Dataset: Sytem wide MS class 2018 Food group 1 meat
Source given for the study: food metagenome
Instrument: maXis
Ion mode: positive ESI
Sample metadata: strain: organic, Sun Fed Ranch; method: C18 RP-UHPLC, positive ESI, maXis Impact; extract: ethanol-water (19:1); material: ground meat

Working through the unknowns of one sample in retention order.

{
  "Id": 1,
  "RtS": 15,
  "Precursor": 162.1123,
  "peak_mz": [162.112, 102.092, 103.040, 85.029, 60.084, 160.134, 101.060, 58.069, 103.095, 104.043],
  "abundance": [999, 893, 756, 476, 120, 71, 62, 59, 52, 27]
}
Composition C7H16NO3+; not identified further. Likely class: Organonitrogen compounds. This scan alone may not settle the call. (p = 0.98).
Peaks: 162.112 C7H16NO3+ (precursor) | 103.040 C4H7O3+ | 102.092 C5H12NO+ | 101.060 C5H9O2+ | 85.029 C4H5O2+

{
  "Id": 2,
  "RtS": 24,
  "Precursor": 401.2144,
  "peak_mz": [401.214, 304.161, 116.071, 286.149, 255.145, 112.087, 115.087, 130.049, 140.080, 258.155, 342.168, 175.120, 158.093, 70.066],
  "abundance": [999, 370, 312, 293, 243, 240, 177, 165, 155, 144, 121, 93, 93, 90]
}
C16H29N6O6+; most likely C16H28N6O6 as [M+H]+. No structure assigned. Likely class: Polypeptides. (p = 0.97).
Peaks: 401.214 C16H29N6O6+ (precursor) | 342.168 C15H24N3O6+ | 255.145 C11H19N4O3+ | 175.120 C6H15N4O2+ | 158.093 C6H12N3O2+ | 116.071 C5H10NO2+ | 115.087 C5H11N2O+ | 112.087 C5H10N3+

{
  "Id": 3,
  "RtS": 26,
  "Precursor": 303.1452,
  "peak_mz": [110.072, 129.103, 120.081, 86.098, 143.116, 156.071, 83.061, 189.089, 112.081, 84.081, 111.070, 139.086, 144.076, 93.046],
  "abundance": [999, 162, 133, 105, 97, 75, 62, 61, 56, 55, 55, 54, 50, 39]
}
Ranked ion formulas (unconfirmed): C15H19N4O3+ (score 0.65, explains 59%). Top candidate: [M+H]+ of C15H18N4O3. Assuming C15H19N4O3+: main product ions: 139.086 C7H11N2O+, 129.103 C6H13N2O+, 120.081 C8H10N+, 110.072 C5H8N3+, 84.081 C5H10N+, 83.061 C4H7N2+.

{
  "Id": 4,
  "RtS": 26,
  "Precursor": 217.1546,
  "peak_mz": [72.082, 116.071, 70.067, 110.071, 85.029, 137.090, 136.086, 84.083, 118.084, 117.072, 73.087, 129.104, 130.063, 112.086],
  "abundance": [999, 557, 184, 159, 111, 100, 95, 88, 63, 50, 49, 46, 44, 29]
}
Tentative composition C10H21N2O3+. The call may need more than this one scan. Some main peaks are unassigned, so the spectrum may be mixed.

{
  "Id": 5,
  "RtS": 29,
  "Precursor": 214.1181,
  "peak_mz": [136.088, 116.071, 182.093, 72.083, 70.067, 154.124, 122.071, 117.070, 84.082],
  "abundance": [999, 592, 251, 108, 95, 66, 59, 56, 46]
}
C9H16N3O3+; most likely C9H15N3O3 as [M+H]+. No structure assigned. Likely class: Carboxylic acids and derivatives. (p = 0.88).
Peaks: 182.093 C8H12N3O2+ | 136.088 C7H10N3+ | 122.071 C6H8N3+ | 116.071 C5H10NO2+ | 84.082 C5H10N+
Possible structures for C9H15N3O3 [M+H]+ (probability): COCCNC(Cc1cnc[nH]1)C(=O)O (in silico), p=0.13 | 2-(2-hydroxypropylamino)-3-(1H-imidazol-5-yl)propanoic acid, CC(O)CNC(Cc1cnc[nH]1)C(=O)O, p=0.06 | CC(CO)NC(Cc1cnc[nH]1)C(=O)O, p=0.04 | not listed, p=0.77

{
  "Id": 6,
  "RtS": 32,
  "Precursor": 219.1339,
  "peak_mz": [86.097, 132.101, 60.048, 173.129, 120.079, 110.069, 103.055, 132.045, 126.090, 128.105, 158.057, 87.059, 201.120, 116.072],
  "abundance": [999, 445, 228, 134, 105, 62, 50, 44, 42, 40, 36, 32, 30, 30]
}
Tentative composition C9H19N2O4+. The call may need more than this one scan. (p = 0.56).
Peaks: 173.129 C8H17N2O2+ | 132.101 C6H14NO2+ | 103.055 C8H7+ | 86.097 C5H12N+
Possible structures for C9H18N2O4 [M+H]+ (probability): Serylleucine, CC(C)CC(NC(=O)C(N)CO)C(=O)O, p=0.25 | Ser-Ile, CCC(C)C(NC(=O)C(N)CO)C(=O)O, p=0.03 | not listed, p=0.72

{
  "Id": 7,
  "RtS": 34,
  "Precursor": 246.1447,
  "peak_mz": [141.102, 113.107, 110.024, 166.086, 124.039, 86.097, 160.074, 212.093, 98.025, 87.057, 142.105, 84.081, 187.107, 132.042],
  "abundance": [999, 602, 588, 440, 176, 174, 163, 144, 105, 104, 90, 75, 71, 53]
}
[M+H]+ of C10H19N3O4; a weak lead is Asn-Leu, CC(C)CC(NC(=O)C(N)CC(N)=O)C(=O)O or something close to it. Likely class: Carboxylic acids and derivatives. (p = 0.64).
Peaks: 166.086 C9H12NO2+ | 141.102 C7H13N2O+ | 124.039 C6H6NO2+ | 113.107 C6H13N2+ | 110.024 C5H4NO2+ | 98.025 C4H4NO2+ | 86.097 C5H12N+ | 84.081 C5H10N+
Possible structures for C10H19N3O4 [M+H]+ (probability): Asn-Leu, CC(C)CC(NC(=O)C(N)CC(N)=O)C(=O)O, p=0.64 | Asparaginyl-Isoleucine, CCC(C)C(NC(=O)C(N)CC(N)=O)C(=O)O, p=0.04 | not listed, p=0.32

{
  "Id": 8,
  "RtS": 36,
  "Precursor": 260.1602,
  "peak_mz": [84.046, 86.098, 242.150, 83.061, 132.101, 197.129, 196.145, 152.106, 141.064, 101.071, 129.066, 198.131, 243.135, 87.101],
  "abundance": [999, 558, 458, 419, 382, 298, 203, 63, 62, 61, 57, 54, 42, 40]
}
C11H22N3O4+; most likely C11H21N3O4 as [M+H]+. No structure assigned. Likely class: Carboxylic acids and derivatives. (p = 0.96).
Peaks: 243.135 C11H19N2O4+ | 242.150 C11H20N3O3+ | 197.129 C10H17N2O2+ | 196.145 C10H18N3O+ | 132.101 C6H14NO2+ | 129.066 C5H9N2O2+ | 101.071 C4H9N2O+ | 83.061 C4H7N2+
Possible structures for C11H21N3O4 [M+H]+ (probability): Gln-Ile, CCC(C)C(NC(=O)C(N)CCC(N)=O)C(=O)O, p=0.10 | Gln-Leu, CC(C)CC(NC(=O)C(N)CCC(N)=O)C(=O)O, p=0.06 | not listed, p=0.84

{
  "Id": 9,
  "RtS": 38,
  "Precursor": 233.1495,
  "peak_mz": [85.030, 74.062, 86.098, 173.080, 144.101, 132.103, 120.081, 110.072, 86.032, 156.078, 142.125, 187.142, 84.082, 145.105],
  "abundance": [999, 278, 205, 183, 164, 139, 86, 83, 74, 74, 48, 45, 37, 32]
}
Tentative composition C10H21N2O4+. The call may need more than this one scan. (p = 0.62).
Peaks: 132.103 C6H14NO2+ | 120.081 C8H10N+ | 85.030 C4H5O2+

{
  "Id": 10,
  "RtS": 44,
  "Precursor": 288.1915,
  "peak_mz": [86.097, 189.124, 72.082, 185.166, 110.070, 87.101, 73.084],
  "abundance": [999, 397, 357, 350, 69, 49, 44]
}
[M+H]+ of C13H25N3O4; a weak lead is Ile-Val-Gly, CCC(C)C(N)C(=O)NC(C(=O)NCC(=O)O)C(C)C or something close to it. Likely class: Polypeptides. (p = 0.51).
Peaks: 189.124 C8H17N2O3+ | 185.166 C10H21N2O+ | 86.097 C5H12N+ | 72.082 C4H10N+
Possible structures for C13H25N3O4 [M+H]+ (probability): Ile-Val-Gly, CCC(C)C(N)C(=O)NC(C(=O)NCC(=O)O)C(C)C, p=0.43 | Val-Ile-Gly, CCC(C)C(NC(=O)C(N)C(C)C)C(=O)NCC(=O)O, p=0.04 | not listed, p=0.53

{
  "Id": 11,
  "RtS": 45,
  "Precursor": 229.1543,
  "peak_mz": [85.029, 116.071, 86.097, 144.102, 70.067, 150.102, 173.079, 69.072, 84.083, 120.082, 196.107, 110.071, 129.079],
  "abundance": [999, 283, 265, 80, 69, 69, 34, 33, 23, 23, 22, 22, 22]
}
Composition C11H21N2O3+; not identified further. This scan alone may not settle the call. (p = 0.96).
Peaks: 144.102 C7H14NO2+ | 116.071 C5H10NO2+ | 86.097 C5H12N+ | 85.029 C4H5O2+

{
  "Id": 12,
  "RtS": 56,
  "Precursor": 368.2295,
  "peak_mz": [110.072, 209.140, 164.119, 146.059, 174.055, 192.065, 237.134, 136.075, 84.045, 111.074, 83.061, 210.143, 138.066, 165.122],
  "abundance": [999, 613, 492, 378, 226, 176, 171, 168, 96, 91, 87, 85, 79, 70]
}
C17H30N5O4+; most likely C17H29N5O4 as [M+H]+. No structure assigned. (p = 0.85).
Peaks: 209.140 C10H17N4O+ | 192.065 C10H10NO3+ | 174.055 C10H8NO2+ | 164.119 C9H14N3+ | 146.059 C7H6N4+• | 138.066 C6H8N3O+ | 136.075 C6H8N4+• | 110.072 C5H8N3+ | 84.045 C4H6NO+ | 83.061 C4H7N2+
Possible structures for C17H29N5O4 [M+H]+ (probability): CCC(C)C(NC(=O)C(NC(=O)C(N)Cc1cnc[nH]1)C(C)C)C(=O)O, p=0.14 | CC(C)CC(NC(=O)C(NC(=O)C(N)Cc1cnc[nH]1)C(C)C)C(=O)O, p=0.13 | not listed, p=0.73

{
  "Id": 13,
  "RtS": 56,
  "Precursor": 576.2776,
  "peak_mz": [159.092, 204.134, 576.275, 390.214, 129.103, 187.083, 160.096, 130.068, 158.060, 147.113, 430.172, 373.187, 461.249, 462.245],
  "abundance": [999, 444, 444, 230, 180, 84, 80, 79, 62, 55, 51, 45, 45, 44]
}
Fragments with one fitting formula: 159.092 C10H11N2+, 147.113 C6H15N2O2+, 129.103 C6H13N2O+. Possible markers: 159.092 (tryptophan immonium).

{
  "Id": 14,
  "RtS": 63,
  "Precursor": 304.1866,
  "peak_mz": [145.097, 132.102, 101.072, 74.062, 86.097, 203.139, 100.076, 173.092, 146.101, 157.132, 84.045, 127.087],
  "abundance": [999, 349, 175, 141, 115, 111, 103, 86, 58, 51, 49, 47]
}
C13H26N3O5+; most likely C13H25N3O5 as [M+H]+. No structure assigned. (p = 0.90).
Peaks: 203.139 C9H19N2O3+ | 173.092 C7H13N2O3+ | 145.097 C6H13N2O2+ | 132.102 C6H14NO2+ | 127.087 C6H11N2O+ | 101.072 C4H9N2O+ | 100.076 C5H10NO+ | 86.097 C5H12N+ | 84.045 C4H6NO+
Possible structures for C13H25N3O5 [M+H]+ (probability): Thr-Ala-Leu, CC(C)CC(NC(=O)C(C)NC(=O)C(N)C(C)O)C(=O)O, p=0.10 | Thr-Ala-Ile, CCC(C)C(NC(=O)C(C)NC(=O)C(N)C(C)O)C(=O)O, p=0.10 | not listed, p=0.80

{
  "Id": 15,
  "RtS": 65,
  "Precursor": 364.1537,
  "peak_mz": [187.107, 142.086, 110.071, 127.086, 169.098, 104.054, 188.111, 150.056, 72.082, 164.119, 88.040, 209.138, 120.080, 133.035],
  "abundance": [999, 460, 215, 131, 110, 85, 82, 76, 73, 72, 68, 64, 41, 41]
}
Fragments with one fitting formula: 164.119 C9H14N3+, 110.071 C5H8N3+, 88.040 C3H6NO2+. Possible markers: 110.071 (histidine immonium).

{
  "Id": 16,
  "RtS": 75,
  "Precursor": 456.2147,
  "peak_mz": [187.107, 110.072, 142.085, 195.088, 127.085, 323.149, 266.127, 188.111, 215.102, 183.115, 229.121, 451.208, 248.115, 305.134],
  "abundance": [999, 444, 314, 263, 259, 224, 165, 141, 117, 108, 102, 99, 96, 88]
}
Fragments with one fitting formula: 110.072 C5H8N3+. Possible markers: 110.072 (histidine immonium).

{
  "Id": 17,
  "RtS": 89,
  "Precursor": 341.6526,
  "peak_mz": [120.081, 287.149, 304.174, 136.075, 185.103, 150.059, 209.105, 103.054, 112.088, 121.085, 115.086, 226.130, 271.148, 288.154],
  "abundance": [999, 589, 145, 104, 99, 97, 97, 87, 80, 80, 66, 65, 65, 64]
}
Fragments with one fitting formula: 120.081 C8H10N+, 103.054 C8H7+. Possible markers: 120.081 (phenylalanine immonium).

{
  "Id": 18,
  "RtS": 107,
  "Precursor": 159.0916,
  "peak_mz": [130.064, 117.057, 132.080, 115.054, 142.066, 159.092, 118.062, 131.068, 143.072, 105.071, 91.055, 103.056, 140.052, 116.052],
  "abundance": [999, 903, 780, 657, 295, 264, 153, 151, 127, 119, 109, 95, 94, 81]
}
C10H11N2+; most likely C10H10N2 as [M+H]+. No structure assigned. Likely class: Indoles and derivatives. (p = 0.94).
Peaks: 159.092 C10H11N2+ (precursor) | 142.066 C10H8N+ | 132.080 C9H10N+ | 117.057 C8H7N+• | 115.054 C9H7+ | 91.055 C7H7+
Possible structures for C10H10N2 [M+H]+ (probability): 1,2,3,4-tetrahydropyrrolo[2,3-b]indole, c1ccc2c3c([nH]c2c1)NCC3, p=0.39 | 3-(aziridin-2-yl)-1H-indole, c1ccc2c(C3CN3)c[nH]c2c1, p=0.10 | 2-(1H-indol-3-yl)ethanimine, N=CCc1c[nH]c2ccccc12, p=0.06 | not listed, p=0.45

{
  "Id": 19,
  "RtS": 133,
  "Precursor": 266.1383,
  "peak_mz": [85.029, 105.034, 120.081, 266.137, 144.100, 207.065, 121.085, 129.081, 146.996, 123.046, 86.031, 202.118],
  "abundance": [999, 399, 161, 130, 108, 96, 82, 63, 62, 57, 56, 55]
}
Neutral losses: C6H10O4 to 120.081. Fragments with one fitting formula: 120.081 C8H10N+. Possible markers: 120.081 (phenylalanine immonium).

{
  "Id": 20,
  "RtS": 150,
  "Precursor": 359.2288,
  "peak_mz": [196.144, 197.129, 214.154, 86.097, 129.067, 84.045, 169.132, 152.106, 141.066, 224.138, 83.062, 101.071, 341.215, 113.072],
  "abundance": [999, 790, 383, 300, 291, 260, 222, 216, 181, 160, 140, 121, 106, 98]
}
[M+H]+ of C16H30N4O5; a weak lead is Gln-Leu-Val, CC(C)CC(NC(=O)C(N)CCC(N)=O)C(=O)NC(C(=O)O)C(C)C or something close to it. (p = 0.51).
Peaks: 214.154 C10H20N3O2+ | 197.129 C10H17N2O2+ | 196.144 C10H18N3O+ | 152.106 C7H12N4+• | 141.066 C6H9N2O2+ | 129.067 C5H9N2O2+ | 113.072 C5H9N2O+ | 101.071 C4H9N2O+ | 86.097 C5H12N+ | 84.045 C4H6NO+
Possible structures for C16H30N4O5 [M+H]+ (probability): Gln-Leu-Val, CC(C)CC(NC(=O)C(N)CCC(N)=O)C(=O)NC(C(=O)O)C(C)C, p=0.15 | Gln-Ile-Val, CCC(C)C(NC(=O)C(N)CCC(N)=O)C(=O)NC(C(=O)O)C(C)C, p=0.04 | not listed, p=0.81

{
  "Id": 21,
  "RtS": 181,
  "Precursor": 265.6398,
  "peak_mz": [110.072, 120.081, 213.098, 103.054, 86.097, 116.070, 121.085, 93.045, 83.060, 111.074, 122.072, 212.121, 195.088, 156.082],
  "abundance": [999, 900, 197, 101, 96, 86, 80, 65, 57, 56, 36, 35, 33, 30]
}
No confident match or formula.

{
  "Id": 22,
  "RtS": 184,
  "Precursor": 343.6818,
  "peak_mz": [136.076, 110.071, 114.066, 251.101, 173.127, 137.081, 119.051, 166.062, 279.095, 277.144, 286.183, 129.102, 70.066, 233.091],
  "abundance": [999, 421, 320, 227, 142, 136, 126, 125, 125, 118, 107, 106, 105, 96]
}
Fragments with one fitting formula: 136.076 C8H10NO+, 114.066 C4H8N3O+, 110.071 C5H8N3+. Possible markers: 136.076 (tyrosine immonium), 110.071 (histidine immonium).

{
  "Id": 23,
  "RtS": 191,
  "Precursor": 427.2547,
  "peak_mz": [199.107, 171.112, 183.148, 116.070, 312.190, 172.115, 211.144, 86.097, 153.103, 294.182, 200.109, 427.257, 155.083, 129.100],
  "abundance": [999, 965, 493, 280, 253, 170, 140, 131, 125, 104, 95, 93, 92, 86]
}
Fragments with one fitting formula: 153.103 C8H13N2O+, 116.070 C5H10NO2+, 86.097 C5H12N+.

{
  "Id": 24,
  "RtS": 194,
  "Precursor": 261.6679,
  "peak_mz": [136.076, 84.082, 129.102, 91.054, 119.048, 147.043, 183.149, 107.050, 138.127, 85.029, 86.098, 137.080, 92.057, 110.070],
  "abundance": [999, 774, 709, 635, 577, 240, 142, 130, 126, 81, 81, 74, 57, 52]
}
Not annotated.

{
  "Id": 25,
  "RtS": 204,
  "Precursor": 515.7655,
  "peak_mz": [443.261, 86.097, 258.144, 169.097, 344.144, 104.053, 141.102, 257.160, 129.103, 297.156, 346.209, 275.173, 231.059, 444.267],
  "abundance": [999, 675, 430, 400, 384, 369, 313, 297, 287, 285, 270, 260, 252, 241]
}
Fragments with one fitting formula: 129.103 C6H13N2O+, 86.097 C5H12N+. Possible markers: 86.097 (leucine or isoleucine immonium).

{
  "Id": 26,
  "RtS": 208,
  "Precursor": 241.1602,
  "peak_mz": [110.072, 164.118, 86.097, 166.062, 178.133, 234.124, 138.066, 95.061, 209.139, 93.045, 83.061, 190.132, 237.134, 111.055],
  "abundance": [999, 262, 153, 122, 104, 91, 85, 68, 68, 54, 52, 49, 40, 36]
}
No confident match or formula.

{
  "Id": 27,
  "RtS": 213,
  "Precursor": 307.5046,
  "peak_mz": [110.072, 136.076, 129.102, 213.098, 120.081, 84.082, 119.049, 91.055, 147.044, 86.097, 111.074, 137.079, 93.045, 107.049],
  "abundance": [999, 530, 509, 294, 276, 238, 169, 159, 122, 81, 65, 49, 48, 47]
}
Fragments with one fitting formula: 91.055 C7H7+, 86.097 C5H12N+. Possible markers: 91.055 (benzyl or tropylium).

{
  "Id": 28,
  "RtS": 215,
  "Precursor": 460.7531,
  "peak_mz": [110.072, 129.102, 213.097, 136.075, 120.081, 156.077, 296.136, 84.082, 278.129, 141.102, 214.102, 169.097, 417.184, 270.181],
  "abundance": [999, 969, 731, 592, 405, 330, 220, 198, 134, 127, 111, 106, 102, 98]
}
Fragments with one fitting formula: 156.077 C6H10N3O2+, 120.081 C8H10N+. Possible markers: 120.081 (phenylalanine immonium).

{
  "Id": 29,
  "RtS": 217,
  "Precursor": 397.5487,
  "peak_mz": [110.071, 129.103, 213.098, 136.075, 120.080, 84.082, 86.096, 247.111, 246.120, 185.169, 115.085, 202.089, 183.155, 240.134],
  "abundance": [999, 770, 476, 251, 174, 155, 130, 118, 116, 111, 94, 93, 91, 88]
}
Fragments with one fitting formula: 129.103 C6H13N2O+, 110.071 C5H8N3+, 86.096 C5H12N+. Possible markers: 110.071 (histidine immonium).
